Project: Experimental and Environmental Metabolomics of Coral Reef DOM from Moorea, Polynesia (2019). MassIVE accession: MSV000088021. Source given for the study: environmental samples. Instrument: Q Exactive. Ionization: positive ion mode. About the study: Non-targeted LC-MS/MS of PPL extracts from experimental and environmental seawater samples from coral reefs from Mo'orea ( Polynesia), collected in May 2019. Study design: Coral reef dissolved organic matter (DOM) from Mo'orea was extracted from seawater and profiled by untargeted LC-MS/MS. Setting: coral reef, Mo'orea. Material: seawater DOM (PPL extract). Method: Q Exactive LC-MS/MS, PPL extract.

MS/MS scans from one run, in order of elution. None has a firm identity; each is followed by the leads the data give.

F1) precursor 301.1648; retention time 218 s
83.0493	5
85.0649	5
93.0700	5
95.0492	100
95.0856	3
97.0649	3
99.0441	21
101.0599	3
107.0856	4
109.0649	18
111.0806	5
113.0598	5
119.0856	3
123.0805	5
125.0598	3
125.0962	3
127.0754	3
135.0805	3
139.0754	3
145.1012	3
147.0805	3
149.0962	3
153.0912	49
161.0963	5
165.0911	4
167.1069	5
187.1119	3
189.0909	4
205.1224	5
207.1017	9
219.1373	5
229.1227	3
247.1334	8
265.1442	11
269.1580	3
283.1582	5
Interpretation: Ion C15H25O6+, likely [M+H]+ of C15H24O6; structure open. (p = 0.86).
Fragment ions: 83.0493 = C5H7O+; 85.0649 = C5H9O+; 93.0700 = C7H9+; 95.0492 = C6H7O+; 99.0441 = C5H7O2+; 107.0856 = C8H11+; 109.0649 = C7H9O+; 111.0806 = C7H11O+; 113.0598 = C6H9O2+; 153.0912 = C9H13O2+; 161.0963 = C11H13O+; 167.1069 = C10H15O2+; 205.1224 = C13H17O2+; 207.1017 = C12H15O3+; 219.1373 = C14H19O2+; 247.1334 = C15H19O3+; 265.1442 = C15H21O4+

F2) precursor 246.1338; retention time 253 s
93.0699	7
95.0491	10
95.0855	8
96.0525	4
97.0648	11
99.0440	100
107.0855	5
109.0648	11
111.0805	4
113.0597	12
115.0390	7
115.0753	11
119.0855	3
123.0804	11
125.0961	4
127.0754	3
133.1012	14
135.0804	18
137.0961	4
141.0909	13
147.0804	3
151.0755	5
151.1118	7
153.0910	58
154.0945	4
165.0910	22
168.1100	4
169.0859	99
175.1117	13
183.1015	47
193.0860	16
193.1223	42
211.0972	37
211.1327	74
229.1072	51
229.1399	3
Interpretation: Ion C11H20NO5+, likely [M+NH4]+ of C11H16O5; structure open. (p = 0.80).
Fragment ions: 93.0699 = C7H9+; 95.0491 = C6H7O+; 95.0855 = C7H11+; 97.0648 = C6H9O+; 99.0440 = C5H7O2+; 107.0855 = C8H11+; 109.0648 = C7H9O+; 113.0597 = C6H9O2+; 115.0390 = C5H7O3+; 115.0753 = C6H11O2+; 141.0909 = C8H13O2+; 151.0755 = C9H11O2+; 151.1118 = C10H15O+; 153.0910 = C9H13O2+; 165.0910 = C10H13O2+; 169.0859 = C9H13O3+; 183.1015 = C10H15O3+; 193.0860 = C11H13O3+; 211.0972 = C11H15O4+; 229.1072 = C11H17O5+

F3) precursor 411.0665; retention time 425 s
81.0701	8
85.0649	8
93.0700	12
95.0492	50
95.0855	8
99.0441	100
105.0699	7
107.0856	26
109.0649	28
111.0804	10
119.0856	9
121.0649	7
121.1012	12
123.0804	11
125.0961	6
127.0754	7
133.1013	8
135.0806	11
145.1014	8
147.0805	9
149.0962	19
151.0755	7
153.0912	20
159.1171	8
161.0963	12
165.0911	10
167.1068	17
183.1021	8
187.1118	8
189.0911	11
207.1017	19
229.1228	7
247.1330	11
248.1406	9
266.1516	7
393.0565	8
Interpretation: Low-mass fragments fit 167.1068 C10H15O2+, 165.0911 C10H13O2+, 159.1171 C12H15+, 153.0912 C9H13O2+, 151.0755 C9H11O2+, 127.0754 C7H11O2+, 125.0961 C8H13O+, 121.0649 C8H9O+, 119.0856 C9H11+, 111.0804 C7H11O+, 109.0649 C7H9O+, 107.0856 C8H11+, 105.0699 C8H9+, 99.0441 C5H7O2+, 95.0855 C7H11+, 95.0492 C6H7O+, 93.0700 C7H9+, 85.0649 C5H9O+, 81.0701 C6H9+. Tentative formulas, best first: C16H20BrN4O4+ (100% of fragment height); C23H16NaO4S+ (92% of fragment height); C19H20ClO6S+ (100% of fragment height). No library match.

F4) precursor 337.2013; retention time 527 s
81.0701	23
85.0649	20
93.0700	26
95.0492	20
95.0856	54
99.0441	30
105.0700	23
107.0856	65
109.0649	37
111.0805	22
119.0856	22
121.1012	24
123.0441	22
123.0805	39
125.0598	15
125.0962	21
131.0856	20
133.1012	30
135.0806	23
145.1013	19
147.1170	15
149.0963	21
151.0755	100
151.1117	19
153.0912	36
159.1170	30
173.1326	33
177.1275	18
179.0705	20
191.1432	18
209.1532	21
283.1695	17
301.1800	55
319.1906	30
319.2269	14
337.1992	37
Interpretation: The ion is C19H29O5+. A better scan would help confirm this. (p = 0.97).
Fragment ions: 81.0701 = C6H9+; 85.0649 = C5H9O+; 93.0700 = C7H9+; 95.0492 = C6H7O+; 95.0856 = C7H11+; 99.0441 = C5H7O2+; 105.0700 = C8H9+; 107.0856 = C8H11+; 109.0649 = C7H9O+; 111.0805 = C7H11O+; 119.0856 = C9H11+; 123.0441 = C7H7O2+; 125.0598 = C7H9O2+; 125.0962 = C8H13O+; 131.0856 = C10H11+; 147.1170 = C11H15+; 151.0755 = C9H11O2+; 151.1117 = C10H15O+; 153.0912 = C9H13O2+; 159.1170 = C12H15+; 173.1326 = C13H17+; 177.1275 = C12H17O+; 179.0705 = C10H11O3+; 191.1432 = C13H19O+; 209.1532 = C13H21O2+; 283.1695 = C19H23O2+; 301.1800 = C19H25O3+; 319.1906 = C19H27O4+; 337.1992 = precursor

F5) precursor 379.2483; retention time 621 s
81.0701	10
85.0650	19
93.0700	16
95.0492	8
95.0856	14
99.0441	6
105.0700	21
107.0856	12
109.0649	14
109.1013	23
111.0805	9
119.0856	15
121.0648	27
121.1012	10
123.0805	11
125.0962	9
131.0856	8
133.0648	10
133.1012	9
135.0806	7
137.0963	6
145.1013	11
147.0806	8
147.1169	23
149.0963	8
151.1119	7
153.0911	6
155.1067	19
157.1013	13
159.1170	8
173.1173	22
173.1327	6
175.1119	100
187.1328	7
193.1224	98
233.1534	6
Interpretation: Ion C22H35O5+, likely [M+H]+ of C22H34O5; structure open. (p = 0.86).
Fragment ions: 81.0701 = C6H9+; 85.0650 = C5H9O+; 93.0700 = C7H9+; 95.0492 = C6H7O+; 95.0856 = C7H11+; 99.0441 = C5H7O2+; 105.0700 = C8H9+; 107.0856 = C8H11+; 109.0649 = C7H9O+; 109.1013 = C8H13+; 111.0805 = C7H11O+; 119.0856 = C9H11+; 121.0648 = C8H9O+; 125.0962 = C8H13O+; 131.0856 = C10H11+; 133.0648 = C9H9O+; 137.0963 = C9H13O+; 147.0806 = C10H11O+; 147.1169 = C11H15+; 151.1119 = C10H15O+; 153.0911 = C9H13O2+; 155.1067 = C9H15O2+; 157.1013 = C12H13+; 159.1170 = C12H15+; 173.1173 = C9H17O3+; 173.1327 = C13H17+; 175.1119 = C12H15O+; 187.1328 = C10H19O3+; 193.1224 = C12H17O2+; 233.1534 = C15H21O2+

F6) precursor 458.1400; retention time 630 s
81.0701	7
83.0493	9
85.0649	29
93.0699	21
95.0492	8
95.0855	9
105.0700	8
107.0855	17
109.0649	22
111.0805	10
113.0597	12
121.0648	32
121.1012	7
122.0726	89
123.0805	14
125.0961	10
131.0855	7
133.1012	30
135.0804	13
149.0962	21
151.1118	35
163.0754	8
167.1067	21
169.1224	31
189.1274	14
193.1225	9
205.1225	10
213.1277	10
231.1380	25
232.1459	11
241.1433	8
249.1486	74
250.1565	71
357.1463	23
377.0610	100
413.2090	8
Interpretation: Low-mass fragments fit 169.1224 C10H17O2+, 167.1067 C10H15O2+, 151.1118 C10H15O+, 131.0855 C10H11+, 125.0961 C8H13O+, 121.0648 C8H9O+, 113.0597 C6H9O2+, 111.0805 C7H11O+, 109.0649 C7H9O+, 107.0855 C8H11+, 105.0700 C8H9+, 95.0855 C7H11+, 95.0492 C6H7O+, 93.0699 C7H9+, 85.0649 C5H9O+, 83.0493 C5H7O+, 81.0701 C6H9+. Tentative formulas, best first: C24H26Cl2N3O2+ (96% of fragment height). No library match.

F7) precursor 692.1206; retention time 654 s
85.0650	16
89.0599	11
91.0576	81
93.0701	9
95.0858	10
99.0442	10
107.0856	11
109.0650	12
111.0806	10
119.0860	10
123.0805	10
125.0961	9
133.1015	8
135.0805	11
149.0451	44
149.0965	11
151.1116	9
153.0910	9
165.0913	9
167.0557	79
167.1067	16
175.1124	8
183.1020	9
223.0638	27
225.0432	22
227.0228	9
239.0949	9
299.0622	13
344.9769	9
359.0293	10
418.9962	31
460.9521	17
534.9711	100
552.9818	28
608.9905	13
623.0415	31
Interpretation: Low-mass fragments fit 165.0913 C10H13O2+, 153.0910 C9H13O2+, 151.1116 C10H15O+, 125.0961 C8H13O+, 119.0860 C9H11+, 111.0806 C7H11O+, 109.0650 C7H9O+, 107.0856 C8H11+, 99.0442 C5H7O2+, 95.0858 C7H11+, 93.0701 C7H9+, 89.0599 C4H9O2+, 85.0650 C5H9O+. No formula scored well. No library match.

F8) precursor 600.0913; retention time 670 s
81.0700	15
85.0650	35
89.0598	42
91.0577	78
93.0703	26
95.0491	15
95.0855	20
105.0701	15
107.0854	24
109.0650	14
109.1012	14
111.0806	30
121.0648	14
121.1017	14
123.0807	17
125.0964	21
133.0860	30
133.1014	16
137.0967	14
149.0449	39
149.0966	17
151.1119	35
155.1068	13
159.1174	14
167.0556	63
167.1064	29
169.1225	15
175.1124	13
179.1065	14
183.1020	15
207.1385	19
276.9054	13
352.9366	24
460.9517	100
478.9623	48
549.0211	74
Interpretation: Low-mass fragments fit 169.1225 C10H17O2+, 159.1174 C12H15+, 155.1068 C9H15O2+, 151.1119 C10H15O+, 149.0449 C5H9O5+, 125.0964 C8H13O+, 121.0648 C8H9O+, 111.0806 C7H11O+, 109.1012 C8H13+, 109.0650 C7H9O+, 107.0854 C8H11+, 105.0701 C8H9+, 95.0855 C7H11+, 95.0491 C6H7O+, 93.0703 C7H9+, 89.0598 C4H9O2+, 85.0650 C5H9O+, 81.0700 C6H9+. No formula scored well. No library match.

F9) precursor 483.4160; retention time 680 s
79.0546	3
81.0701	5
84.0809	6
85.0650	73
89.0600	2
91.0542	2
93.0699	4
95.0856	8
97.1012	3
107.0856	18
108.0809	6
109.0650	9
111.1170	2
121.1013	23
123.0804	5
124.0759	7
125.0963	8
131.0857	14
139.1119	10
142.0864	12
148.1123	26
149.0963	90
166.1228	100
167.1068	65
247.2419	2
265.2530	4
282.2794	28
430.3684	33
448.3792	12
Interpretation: Ion C28H55N2O4+, likely [M+NH4]+ of C28H51NO4; structure open. (p = 0.79).
Fragment ions: 81.0701 = C6H9+; 84.0809 = C5H10N+; 85.0650 = C5H9O+; 95.0856 = C7H11+; 107.0856 = C8H11+; 108.0809 = C7H10N+; 109.0650 = C7H9O+; 124.0759 = C7H10NO+; 125.0963 = C8H13O+; 131.0857 = C10H11+; 139.1119 = C9H15O+; 142.0864 = C7H12NO2+; 148.1123 = C10H14N+; 166.1228 = C10H16NO+; 167.1068 = C10H15O2+; 282.2794 = C18H36NO+; 430.3684 = C28H48NO2+; 448.3792 = C28H50NO3+

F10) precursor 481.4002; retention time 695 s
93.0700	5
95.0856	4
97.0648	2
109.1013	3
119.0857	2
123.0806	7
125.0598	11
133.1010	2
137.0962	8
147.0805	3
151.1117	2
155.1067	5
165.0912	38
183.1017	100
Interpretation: Best ion formula, uncertain: C28H53N2O4+. This ion alone may not settle the call. (p = 0.90).
Fragment ions: 93.0700 = C7H9+; 125.0598 = C7H9O2+; 137.0962 = C9H13O+; 155.1067 = C9H15O2+; 165.0912 = C10H13O2+; 183.1017 = C10H15O3+

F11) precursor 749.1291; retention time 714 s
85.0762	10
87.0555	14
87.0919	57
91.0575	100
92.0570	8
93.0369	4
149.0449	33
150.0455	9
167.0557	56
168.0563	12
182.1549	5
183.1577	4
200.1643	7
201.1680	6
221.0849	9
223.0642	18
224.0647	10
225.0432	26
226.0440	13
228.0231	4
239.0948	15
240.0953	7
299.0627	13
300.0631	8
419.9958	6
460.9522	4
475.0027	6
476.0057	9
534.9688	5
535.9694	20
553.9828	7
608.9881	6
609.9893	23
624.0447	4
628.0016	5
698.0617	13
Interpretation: Low-mass fragments fit 149.0449 C5H9O5+, 87.0919 C4H11N2+, 87.0555 C3H7N2O+, 85.0762 C4H9N2+. No formula scored well. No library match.

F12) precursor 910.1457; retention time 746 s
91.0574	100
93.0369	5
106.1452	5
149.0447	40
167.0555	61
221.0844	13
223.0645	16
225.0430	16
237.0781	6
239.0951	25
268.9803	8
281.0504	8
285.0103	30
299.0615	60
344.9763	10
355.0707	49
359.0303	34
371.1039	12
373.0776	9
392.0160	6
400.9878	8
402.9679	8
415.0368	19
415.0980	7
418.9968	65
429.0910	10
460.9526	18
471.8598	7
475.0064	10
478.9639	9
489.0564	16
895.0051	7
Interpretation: Reads as siloxane background ion. (p = 0.95)

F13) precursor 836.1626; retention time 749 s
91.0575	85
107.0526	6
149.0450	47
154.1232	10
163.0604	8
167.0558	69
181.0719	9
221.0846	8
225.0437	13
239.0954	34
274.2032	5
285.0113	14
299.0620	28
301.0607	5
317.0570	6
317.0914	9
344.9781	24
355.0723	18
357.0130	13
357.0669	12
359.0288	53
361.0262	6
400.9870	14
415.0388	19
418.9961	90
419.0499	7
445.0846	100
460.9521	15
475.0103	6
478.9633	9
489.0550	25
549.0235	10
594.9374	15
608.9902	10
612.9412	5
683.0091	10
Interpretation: Low-mass fragments fit 163.0604 C6H11O5+, 154.1232 C9H16NO+, 149.0450 C5H9O5+. No formula scored well. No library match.
